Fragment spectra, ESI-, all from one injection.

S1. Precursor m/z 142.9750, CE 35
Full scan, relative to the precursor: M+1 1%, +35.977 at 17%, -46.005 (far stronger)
78.9587/100% [O3P- loss of CH2O2 + H2O]; 96.9693/66% [H2O4P- loss of CH2O2]
Tentative composition CH4O6P-. RT 1.5 min.

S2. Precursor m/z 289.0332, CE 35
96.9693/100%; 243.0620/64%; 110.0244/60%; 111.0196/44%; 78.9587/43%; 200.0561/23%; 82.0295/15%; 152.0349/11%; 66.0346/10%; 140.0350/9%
Likely formula C7H15O10P ([M-H]-, ion C7H14O10P-). Some main peaks are unassigned, so the spectrum may be mixed. The spectrum may be mixed. RT 1.6 min.

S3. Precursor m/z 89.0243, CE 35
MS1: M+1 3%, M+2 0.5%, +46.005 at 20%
89.0241/100% [C3H5O3- (precursor)]; 71.0135/4% [C3H3O2- loss of H2O]; 87.0084/2%
[M-H]- of C3H6O3; best candidate, uncertain: Lactic acid, CC(O)C(=O)O. A better scan would help confirm this. RT 1.6 min.
Ranked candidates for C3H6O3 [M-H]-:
- Lactic acid, CC(O)C(=O)O 67%
- Dihydroxyacetone, O=C(CO)CO 7%
- other 26%

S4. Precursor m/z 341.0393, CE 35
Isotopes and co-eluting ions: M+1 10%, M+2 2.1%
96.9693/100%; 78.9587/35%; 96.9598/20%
Reads as inorganic or metal-containing ion. RT 1.6 min.

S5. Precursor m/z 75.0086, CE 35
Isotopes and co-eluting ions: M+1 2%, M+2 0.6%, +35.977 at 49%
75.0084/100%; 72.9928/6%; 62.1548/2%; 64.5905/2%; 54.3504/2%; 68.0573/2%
Ion formula C2H3O3-; adduct and structure open. A better scan would help confirm this. RT 1.6 min.

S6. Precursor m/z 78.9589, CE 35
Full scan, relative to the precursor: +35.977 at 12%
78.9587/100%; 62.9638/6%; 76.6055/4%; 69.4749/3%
Ion formula O3P-; adduct and structure open. Possibly formed in the source. RT 1.6 min.

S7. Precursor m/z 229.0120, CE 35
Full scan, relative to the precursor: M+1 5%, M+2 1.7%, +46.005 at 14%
78.9587/100% [O3P-]; 96.9693/95% [H2O4P-]; 138.9798/9% [C2H4O5P- loss of C3H6O3]; 71.0135/3%; 116.9282/2%
[M-H]- of C5H11O8P; best candidate, uncertain: Ribose-5-phosphate, O=CC(O)C(O)C(O)COP(=O)(O)O. RT 1.6 min.
Ranked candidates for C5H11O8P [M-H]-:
- Ribose-5-phosphate, O=CC(O)C(O)C(O)COP(=O)(O)O 59%
- Ribose 5-phosphate, O=P(O)(O)OCC1OC(O)C(O)C1O 8%
- other 33%

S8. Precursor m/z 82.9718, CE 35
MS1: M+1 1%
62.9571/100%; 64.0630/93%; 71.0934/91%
Reads as inorganic or metal-containing ion. A better scan would help confirm this. RT 1.6 min.

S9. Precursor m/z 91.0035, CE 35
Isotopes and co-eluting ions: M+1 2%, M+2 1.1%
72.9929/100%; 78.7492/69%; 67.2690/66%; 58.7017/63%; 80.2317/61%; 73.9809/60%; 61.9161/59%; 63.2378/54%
Ion formula C2H3O4-; adduct and structure open. A better scan would help confirm this. Some main peaks are unassigned, so the spectrum may be mixed. RT 1.6 min.

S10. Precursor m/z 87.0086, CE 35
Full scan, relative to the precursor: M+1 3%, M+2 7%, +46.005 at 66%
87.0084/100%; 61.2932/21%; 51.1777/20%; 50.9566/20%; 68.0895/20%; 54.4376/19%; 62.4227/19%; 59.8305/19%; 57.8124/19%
Tentative composition C3H3O3-. Another ion of the same compound would help confirm this. Some main peaks are unassigned, so the spectrum may be mixed. RT 1.6 min.

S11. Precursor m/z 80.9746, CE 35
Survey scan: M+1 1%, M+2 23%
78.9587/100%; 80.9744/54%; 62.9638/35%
Ion formula H2O3P-; adduct and structure open. Possibly formed in the source. RT 1.6 min.

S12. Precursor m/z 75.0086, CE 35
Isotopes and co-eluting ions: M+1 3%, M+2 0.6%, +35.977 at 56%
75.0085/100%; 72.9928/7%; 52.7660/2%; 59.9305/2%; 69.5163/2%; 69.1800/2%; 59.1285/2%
Ion formula C2H3O3-; adduct and structure open. A better scan would help confirm this. RT 1.7 min.

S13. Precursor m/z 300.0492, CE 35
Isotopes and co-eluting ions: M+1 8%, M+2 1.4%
78.9587/100% [O3P-]; 96.9693/93% [H2O4P-]; 300.0500/6% [C8H15NO9P- (precursor)]; 199.0003/5% [C4H8O7P-]; 138.9796/5% [C2H4O5P-]; 138.9705/2%
[M-H]- of C8H16NO9P; best candidate, uncertain: N-Acetyl-D-Glucosamine 6-Phosphate, CC(=O)NC1C(O)OC(COP(=O)(O)O)C(O)C1O. Class: Organooxygen compounds. RT 1.7 min.
Ranked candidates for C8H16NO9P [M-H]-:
- N-Acetyl-D-Glucosamine 6-Phosphate, CC(=O)NC1C(O)OC(COP(=O)(O)O)C(O)C1O 61%
- CC(=O)NC(C=O)C(O)C(O)C(O)COP(=O)(O)O 7%
- other 32%

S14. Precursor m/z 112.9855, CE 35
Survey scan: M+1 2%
68.9954/100% [CF3- loss of CO2]; 69.0343/9%; 78.9971/5%; 91.0799/4%; 92.9780/4%; 59.0853/4%
[M-H]- of C2HF3O2; best candidate, uncertain: Trifluoroacetic acid, O=C(O)C(F)(F)F. Class: Carboxylic acids and derivatives. RT 1.7 min.
Ranked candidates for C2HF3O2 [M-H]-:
- Trifluoroacetic acid, O=C(O)C(F)(F)F 53%
- other 47%

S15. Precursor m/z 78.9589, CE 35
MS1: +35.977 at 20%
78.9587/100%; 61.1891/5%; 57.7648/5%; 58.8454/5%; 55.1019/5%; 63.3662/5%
Ion formula O3P-; adduct and structure open. Possibly formed in the source. RT 1.7 min.

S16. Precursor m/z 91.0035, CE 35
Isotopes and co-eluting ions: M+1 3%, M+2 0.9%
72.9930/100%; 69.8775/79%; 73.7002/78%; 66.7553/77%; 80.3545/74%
Ion formula C2H3O4-; adduct and structure open. A better scan would help confirm this. Some main peaks are unassigned, so the spectrum may be mixed. RT 1.7 min.

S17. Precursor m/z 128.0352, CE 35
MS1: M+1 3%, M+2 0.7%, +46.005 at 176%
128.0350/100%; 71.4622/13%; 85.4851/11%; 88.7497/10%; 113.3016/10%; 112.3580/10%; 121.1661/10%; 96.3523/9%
Ion formula C5H6NO3-; adduct and structure open. A better scan would help confirm this. RT 1.7 min.

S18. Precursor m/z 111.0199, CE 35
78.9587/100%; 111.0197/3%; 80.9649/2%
Reads as inorganic or metal-containing ion. The spectrum may be mixed. RT 1.7 min.

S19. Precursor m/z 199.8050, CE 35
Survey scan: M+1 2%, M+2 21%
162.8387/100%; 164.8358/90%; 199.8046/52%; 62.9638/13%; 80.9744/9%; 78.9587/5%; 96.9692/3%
Reads as inorganic or metal-containing ion. RT 1.7 min.

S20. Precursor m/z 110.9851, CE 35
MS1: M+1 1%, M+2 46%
78.9587/100% [O3P- metaphosphate]; 80.9649/3%
[M-H]- of CH5O4P, probably Methyl dihydrogen phosphate, COP(=O)(O)O. RT 1.7 min.
Ranked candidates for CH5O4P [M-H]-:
- Methyl dihydrogen phosphate, COP(=O)(O)O 81%
- other 19%

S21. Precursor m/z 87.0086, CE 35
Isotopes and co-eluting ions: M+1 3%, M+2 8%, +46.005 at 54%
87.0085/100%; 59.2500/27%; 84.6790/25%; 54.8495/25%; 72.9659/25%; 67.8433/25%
Tentative composition C3H3O3-. Another ion of the same compound would help confirm this. Some main peaks are unassigned, so the spectrum may be mixed. RT 1.7 min.

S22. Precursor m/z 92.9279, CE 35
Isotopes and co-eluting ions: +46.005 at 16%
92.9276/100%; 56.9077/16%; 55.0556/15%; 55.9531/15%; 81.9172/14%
Reads as inorganic or metal-containing ion. RT 1.7 min.

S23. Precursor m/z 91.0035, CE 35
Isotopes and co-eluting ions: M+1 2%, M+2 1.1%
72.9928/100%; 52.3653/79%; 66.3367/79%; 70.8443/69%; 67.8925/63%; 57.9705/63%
Ion formula C2H3O4-; adduct and structure open. A better scan would help confirm this. Some main peaks are unassigned, so the spectrum may be mixed. RT 1.7 min.

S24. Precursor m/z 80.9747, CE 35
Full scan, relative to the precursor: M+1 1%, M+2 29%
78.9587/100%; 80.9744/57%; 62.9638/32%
Ion formula H2O3P-; adduct and structure open. Possibly formed in the source. RT 1.7 min.

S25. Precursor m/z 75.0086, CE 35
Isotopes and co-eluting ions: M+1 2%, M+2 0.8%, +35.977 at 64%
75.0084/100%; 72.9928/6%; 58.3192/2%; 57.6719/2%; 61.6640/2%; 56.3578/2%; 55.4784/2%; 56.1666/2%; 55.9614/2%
Ion formula C2H3O3-; adduct and structure open. A better scan would help confirm this. RT 1.7 min.

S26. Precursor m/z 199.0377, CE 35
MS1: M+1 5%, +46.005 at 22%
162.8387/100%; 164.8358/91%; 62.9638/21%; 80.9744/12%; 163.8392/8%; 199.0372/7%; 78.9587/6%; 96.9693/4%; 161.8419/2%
Likely formula C5H13O6P ([M-H]-, ion C5H12O6P-). Some main peaks are unassigned, so the spectrum may be mixed. RT 1.7 min.

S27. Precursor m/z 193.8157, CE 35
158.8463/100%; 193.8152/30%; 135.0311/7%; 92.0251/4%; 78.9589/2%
Reads as inorganic or metal-containing ion. A better scan would help confirm this. RT 1.7 min.

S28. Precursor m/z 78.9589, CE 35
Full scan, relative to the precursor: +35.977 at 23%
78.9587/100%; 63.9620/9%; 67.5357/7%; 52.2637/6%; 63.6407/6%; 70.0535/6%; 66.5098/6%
Ion formula O3P-; adduct and structure open. Possibly formed in the source. RT 1.8 min.

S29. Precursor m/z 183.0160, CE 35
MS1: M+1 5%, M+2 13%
97.0040/100% [C3HN2O2- loss of C2H2N2O2]; 69.0092/79% [C2HN2O-]; 136.8940/71%; 92.9043/60%
Likely formula C5H4N4O4 ([M-H]-, ion C5H3N4O4-). RT 1.8 min.
Ranked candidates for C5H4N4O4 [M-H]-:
- 5-Hydroxyisourate, O=C1N=C(O)C2(O)NC(O)=NC2=N1 37%
- 1,3,6,8-Tetraazaspiro[4.4]nonane-2,4,7,9-tetrone, O=C1NC(=O)C2(N1)NC(=O)NC2=O 10%
- 7-hydroxy-3,9-dihydropurine-2,6,8-trione, O=c1[nH]c(=O)c2c([nH]1)[nH]c(=O)n2O 5%
- other 48%

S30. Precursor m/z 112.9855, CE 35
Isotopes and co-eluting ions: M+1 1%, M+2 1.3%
68.9954/100% [CF3- loss of CO2]; 69.0343/13%; 94.7463/6%; 57.1726/6%; 107.7720/5%; 69.4545/5%; 81.1840/5%; 67.2170/5%; 78.5649/5%; 68.2767/5%
[M-H]- of C2HF3O2, probably Trifluoroacetic acid, O=C(O)C(F)(F)F. Class: Carboxylic acids and derivatives. A better scan would help confirm this. RT 1.8 min.
Ranked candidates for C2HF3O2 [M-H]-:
- Trifluoroacetic acid, O=C(O)C(F)(F)F 72%
- other 28%

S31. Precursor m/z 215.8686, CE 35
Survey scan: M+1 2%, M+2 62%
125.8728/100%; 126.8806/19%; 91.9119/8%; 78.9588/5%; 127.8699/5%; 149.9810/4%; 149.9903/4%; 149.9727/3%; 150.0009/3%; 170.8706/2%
Reads as inorganic or metal-containing ion. RT 1.8 min.

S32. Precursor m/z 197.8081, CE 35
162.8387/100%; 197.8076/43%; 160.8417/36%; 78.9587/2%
Reads as inorganic or metal-containing ion. A better scan would help confirm this. RT 1.8 min.

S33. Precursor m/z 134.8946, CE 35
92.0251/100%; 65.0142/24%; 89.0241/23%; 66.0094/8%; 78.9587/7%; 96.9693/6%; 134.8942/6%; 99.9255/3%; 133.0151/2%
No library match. No formula scored well. The spectrum may be mixed. RT 1.8 min.

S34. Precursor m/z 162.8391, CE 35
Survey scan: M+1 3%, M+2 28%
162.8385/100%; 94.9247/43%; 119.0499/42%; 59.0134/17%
Reads as inorganic or metal-containing ion. A better scan would help confirm this. RT 1.8 min.

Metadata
Source: Homo sapiens
Instrument: Thermo Fusion Tribrid Orbitrap
Treatment: after FMT-AID
Material: colon biopsy
Clinical group: ulcerative colitis
This injection: chromatography: Reversed phase; ACQUITY UPLC CSH C18 (100 x 1 mm, 1.7 um); factor: Post-FMT
Title: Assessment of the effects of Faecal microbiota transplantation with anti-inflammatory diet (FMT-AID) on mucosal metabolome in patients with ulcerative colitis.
